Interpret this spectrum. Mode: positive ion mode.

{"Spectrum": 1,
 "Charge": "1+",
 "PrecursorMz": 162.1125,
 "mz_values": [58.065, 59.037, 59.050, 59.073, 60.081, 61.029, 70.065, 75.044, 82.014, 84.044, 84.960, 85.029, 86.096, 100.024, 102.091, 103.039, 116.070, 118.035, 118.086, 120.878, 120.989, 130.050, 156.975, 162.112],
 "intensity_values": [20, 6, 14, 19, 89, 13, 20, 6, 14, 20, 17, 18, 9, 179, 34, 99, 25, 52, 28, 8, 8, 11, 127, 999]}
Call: Composition C7H16NO3+; not identified further. RT 0.3 min.
Assigned peaks: 58.065 = C3H8N+ (loss of C4H8O3); 59.050 = C3H7O+ (loss of C4H9NO2); 60.081 = C3H10N+ (loss of C4H6O3); 61.029 = C2H5O2+ (loss of C5H11NO); 70.065 = C4H8N+ (loss of C3H8O3); 84.044 = C4H6NO+ (loss of C3H10O2); 85.029 = C4H5O2+ (loss of C3H11NO); 86.096 = C5H12N+ (loss of C2H4O3); 102.091 = C5H12NO+ (loss of C2H4O2); 103.039 = C4H7O3+ (loss of C3H9N); 116.070 = C5H10NO2+ (loss of C2H6O); 118.086 = C5H12NO2+ (loss of C2H4O); 162.112 = precursor
Structure candidates for C7H16NO3 [M]+, most likely first: Carnitine, C[N+](C)(C)CC(O)CC(=O)O, p=0.42; (2-hydroxy-3-methoxy-3-oxopropyl)-trimethylazanium, COC(=O)C(O)C[N+](C)(C)C, p=0.06; something else, p=0.52

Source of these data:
Acquired on: Q Exactive
Method: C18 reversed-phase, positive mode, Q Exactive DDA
Run type: pooled QC
Study: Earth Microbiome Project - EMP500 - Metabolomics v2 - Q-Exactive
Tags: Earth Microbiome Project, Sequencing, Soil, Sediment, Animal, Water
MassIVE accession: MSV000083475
